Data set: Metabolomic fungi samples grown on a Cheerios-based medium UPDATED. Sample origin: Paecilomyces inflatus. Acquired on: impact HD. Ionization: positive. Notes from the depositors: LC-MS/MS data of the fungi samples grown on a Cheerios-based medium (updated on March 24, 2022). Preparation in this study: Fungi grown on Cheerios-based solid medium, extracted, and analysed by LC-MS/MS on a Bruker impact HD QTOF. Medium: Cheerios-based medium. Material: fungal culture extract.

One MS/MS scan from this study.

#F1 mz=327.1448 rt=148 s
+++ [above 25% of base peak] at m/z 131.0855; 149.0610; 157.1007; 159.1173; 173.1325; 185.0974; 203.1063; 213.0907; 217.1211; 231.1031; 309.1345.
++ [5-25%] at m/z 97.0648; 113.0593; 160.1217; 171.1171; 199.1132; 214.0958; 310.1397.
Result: Ion C16H23O7+, likely [M+H]+ of C16H22O7; structure open.
Peaks:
- 97.0648: C6H9O+
- 113.0593: C6H9O2+
- 131.0855: C10H11+ loss of C6H12O7
- 149.0610: C9H9O2+ loss of C7H14O5
- 157.1007: C12H13+ loss of C4H10O7
- 159.1173: C12H15+ loss of C4H8O7
- 171.1171: C13H15+ loss of C3H8O7
- 173.1325: C13H17+ loss of C3H6O7
- 185.0974: C13H13O+ loss of C3H10O6
- 199.1132: C14H15O+ loss of C2H8O6
- 203.1063: C13H15O2+ loss of C3H8O5
- 213.0907: C14H13O2+ loss of C2H10O5
- 309.1345: C16H21O6+ loss of H2O
